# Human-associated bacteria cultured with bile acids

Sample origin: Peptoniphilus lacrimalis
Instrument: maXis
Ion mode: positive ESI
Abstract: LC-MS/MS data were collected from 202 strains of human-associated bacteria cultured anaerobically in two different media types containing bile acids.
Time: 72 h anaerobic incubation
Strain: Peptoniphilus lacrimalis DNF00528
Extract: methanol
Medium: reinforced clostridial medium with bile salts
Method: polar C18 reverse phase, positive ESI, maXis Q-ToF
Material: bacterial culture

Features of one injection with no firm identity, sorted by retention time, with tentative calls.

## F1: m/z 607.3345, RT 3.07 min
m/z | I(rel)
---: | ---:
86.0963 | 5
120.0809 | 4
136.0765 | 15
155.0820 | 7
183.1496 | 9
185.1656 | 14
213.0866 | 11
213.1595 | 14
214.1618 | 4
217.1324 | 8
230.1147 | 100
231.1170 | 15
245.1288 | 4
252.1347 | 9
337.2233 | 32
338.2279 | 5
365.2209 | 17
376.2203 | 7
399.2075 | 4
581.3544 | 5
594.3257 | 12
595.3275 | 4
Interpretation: Small ions: 136.0765 C8H10NO+, 86.0963 C5H12N+.

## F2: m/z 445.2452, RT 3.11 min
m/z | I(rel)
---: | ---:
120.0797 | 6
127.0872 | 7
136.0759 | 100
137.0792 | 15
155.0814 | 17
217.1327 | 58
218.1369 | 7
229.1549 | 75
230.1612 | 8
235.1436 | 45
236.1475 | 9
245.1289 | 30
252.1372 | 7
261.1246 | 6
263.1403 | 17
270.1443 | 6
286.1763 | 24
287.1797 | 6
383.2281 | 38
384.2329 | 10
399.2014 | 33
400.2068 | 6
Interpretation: Precursor loses C2H6O to 399.2014. Small ions: 136.0759 C8H10NO+, 127.0872 C6H11N2O+. Often a marker: 136.0759 (tyrosine immonium); isomers are possible. Formula candidates: C23H33N4O5+ 0.19.

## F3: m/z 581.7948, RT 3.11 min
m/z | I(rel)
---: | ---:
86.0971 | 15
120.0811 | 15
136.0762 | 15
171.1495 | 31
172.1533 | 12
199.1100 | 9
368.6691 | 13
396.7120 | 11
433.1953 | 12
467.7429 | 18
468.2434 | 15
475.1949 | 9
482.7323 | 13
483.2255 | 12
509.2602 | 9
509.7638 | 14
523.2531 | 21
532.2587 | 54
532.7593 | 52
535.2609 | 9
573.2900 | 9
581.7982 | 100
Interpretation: Small ions: 171.1495 C9H19N2O+, 136.0762 C8H10NO+, 120.0811 C8H10N+, 86.0971 C5H12N+. Often a marker: 136.0762 (tyrosine immonium), 120.0811 (phenylalanine immonium), 86.0971 (leucine or isoleucine immonium); isomers are possible.

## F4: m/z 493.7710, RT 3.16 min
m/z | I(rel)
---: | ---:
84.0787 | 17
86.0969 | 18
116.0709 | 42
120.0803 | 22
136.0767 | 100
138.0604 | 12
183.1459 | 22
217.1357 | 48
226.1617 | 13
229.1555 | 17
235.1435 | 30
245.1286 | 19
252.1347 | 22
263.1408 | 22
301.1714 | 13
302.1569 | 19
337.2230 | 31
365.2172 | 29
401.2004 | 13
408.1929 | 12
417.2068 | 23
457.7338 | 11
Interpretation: Small ions: 120.0803 C8H10N+, 116.0709 C5H10NO2+, 86.0969 C5H12N+. Often a marker: 120.0803 (phenylalanine immonium), 86.0969 (leucine or isoleucine immonium); isomers are possible.

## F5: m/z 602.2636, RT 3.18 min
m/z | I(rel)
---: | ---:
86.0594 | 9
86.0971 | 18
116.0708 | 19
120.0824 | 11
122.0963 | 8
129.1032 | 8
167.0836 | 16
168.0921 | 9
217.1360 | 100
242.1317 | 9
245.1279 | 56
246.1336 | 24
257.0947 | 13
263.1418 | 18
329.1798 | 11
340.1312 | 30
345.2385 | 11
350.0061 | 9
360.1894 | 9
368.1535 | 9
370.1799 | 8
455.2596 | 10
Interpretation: Ion C29H40N5O7S+, likely [M+H]+ of C29H39N5O7S; structure open. This scan alone may not settle the call.
Candidates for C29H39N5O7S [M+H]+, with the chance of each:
  CSCCC(NC(=O)C1CCC(=O)N1)C(=O)N1CCCC1C(=O)NC(Cc1ccccc1)C(=O)N1CCCC1C(=O)O (in silico) 18%
  not listed 82%
Peak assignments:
  86.0594 C4H8NO+
  86.0971 C5H12N+
  116.0708 C5H10NO2+
  122.0963 C8H12N+
  129.1032 C6H13N2O+
  217.1360 C10H21N2OS+
  242.1317 C11H20N3OS+
  245.1279 C14H17N2O2+
  340.1312 C15H22N3O4S+
  345.2385 C17H33N2O5+
  350.0061 C13H8N3O7S+

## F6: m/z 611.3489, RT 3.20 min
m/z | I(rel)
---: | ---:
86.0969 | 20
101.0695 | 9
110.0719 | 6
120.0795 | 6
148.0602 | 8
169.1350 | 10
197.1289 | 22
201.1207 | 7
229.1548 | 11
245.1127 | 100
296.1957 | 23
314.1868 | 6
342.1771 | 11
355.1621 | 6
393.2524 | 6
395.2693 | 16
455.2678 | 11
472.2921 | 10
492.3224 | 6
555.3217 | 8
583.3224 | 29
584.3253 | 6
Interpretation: Small ions: 86.0969 C5H12N+. Often a marker: 86.0969 (leucine or isoleucine immonium); isomers are possible.

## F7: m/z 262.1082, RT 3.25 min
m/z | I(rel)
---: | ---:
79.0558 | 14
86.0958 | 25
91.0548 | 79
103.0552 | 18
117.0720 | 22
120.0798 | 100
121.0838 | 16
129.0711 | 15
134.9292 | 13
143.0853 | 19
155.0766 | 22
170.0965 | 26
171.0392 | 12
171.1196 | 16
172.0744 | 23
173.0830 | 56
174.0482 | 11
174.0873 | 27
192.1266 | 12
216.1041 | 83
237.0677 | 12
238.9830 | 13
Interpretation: Ion formula probably C14H16NO4+.

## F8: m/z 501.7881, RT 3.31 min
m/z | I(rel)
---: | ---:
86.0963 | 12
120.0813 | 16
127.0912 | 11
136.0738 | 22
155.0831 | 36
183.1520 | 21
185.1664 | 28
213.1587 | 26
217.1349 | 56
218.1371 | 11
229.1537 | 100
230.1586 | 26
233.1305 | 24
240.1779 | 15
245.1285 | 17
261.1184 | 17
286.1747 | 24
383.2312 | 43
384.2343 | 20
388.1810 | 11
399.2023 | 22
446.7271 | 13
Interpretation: Small ions: 120.0813 C8H10N+, 86.0963 C5H12N+. Often a marker: 120.0813 (phenylalanine immonium); isomers are possible.

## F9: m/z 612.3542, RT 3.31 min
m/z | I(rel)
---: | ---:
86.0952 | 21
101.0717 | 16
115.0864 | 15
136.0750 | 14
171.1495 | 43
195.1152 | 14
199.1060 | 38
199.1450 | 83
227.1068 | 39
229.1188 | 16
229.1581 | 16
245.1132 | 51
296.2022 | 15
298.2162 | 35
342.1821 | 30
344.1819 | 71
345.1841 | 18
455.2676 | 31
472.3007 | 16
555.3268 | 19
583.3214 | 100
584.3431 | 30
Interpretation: Small ions: 171.1495 C9H19N2O+, 115.0864 C5H11N2O+, 101.0717 C4H9N2O+.

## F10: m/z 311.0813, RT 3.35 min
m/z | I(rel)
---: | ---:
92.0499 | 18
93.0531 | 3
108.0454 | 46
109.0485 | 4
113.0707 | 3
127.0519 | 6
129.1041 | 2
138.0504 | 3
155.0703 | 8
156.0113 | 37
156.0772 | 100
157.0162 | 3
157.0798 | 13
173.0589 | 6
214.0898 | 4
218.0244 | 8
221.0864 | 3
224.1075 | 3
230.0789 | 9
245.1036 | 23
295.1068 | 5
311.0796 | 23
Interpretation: [M+H]+ of C12H14N4O4S, probably Sulfadimethoxine, COc1cc(NS(=O)(=O)c2ccc(N)cc2)nc(OC)n1. Likely class: Benzene and substituted derivatives.
Candidates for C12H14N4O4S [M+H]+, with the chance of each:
  Sulfadimethoxine, COc1cc(NS(=O)(=O)c2ccc(N)cc2)nc(OC)n1 77%
  sulphamoprine, COc1cc(OC)nc(NS(=O)(=O)c2ccc(N)cc2)n1 9%
  Sulfadoxine, COc1ncnc(NS(=O)(=O)c2ccc(N)cc2)c1OC 5%
  not listed 9%
Peak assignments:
  92.0499 C6H6N+ from *c1ccc(N)cc1
  155.0703 C8H11O3+
  156.0113 C6H6NO2S+ from *S(=O)(=O)c1ccc(N)cc1
  156.0772 C6H10N3O2+ from *Nc1cc(OC)nc(OC)n1
  245.1036 C12H13N4O2+ (loss of H2O2S)
  311.0796 C12H15N4O4S+ (precursor)

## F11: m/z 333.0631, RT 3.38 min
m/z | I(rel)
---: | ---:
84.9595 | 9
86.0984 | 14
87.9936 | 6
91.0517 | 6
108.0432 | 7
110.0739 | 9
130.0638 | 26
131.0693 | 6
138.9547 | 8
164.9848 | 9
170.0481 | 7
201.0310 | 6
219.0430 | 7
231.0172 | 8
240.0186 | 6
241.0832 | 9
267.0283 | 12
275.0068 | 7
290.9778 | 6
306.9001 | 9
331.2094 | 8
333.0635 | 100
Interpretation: Composition C12H14N4NaO4S+; not identified further. This ion alone may not settle the call.

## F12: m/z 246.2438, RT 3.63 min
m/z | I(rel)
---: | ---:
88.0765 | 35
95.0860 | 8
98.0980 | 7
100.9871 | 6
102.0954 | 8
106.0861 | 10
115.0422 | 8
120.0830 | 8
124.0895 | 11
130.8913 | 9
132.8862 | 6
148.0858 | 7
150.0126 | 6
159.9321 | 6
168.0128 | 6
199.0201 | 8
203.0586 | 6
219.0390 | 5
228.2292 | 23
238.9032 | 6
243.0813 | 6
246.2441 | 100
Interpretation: Ion formula probably C14H32NO2+.

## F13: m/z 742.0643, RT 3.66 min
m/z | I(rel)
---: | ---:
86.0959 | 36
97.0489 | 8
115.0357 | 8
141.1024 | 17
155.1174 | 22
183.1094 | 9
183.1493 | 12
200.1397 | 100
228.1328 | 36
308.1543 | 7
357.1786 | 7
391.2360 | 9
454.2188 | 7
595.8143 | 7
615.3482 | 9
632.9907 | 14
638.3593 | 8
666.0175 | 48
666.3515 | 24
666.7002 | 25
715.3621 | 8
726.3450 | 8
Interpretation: Small ions: 141.1024 C7H13N2O+, 86.0959 C5H12N+. Often a marker: 86.0959 (leucine or isoleucine immonium); isomers are possible.

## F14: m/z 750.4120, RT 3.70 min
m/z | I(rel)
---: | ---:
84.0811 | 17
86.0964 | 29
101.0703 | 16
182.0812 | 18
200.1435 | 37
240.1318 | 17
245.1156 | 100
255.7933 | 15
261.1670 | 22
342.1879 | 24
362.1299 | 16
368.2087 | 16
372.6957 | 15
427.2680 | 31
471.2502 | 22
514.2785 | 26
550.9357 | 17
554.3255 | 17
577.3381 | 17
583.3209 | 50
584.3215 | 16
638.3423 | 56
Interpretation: Small ions: 101.0703 C4H9N2O+, 86.0964 C5H12N+, 84.0811 C5H10N+. Often a marker: 86.0964 (leucine or isoleucine immonium), 84.0811 (lysine or pipecolate immonium); isomers are possible.

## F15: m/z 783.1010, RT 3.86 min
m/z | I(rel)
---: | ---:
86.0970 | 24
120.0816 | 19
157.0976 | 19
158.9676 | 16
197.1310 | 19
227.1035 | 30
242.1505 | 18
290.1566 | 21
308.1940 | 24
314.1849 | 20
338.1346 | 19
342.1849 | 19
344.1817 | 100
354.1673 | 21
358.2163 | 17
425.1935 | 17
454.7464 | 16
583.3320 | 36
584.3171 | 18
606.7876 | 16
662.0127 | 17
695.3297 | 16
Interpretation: Small ions: 120.0816 C8H10N+, 86.0970 C5H12N+. Often a marker: 120.0816 (phenylalanine immonium), 86.0970 (leucine or isoleucine immonium); isomers are possible.
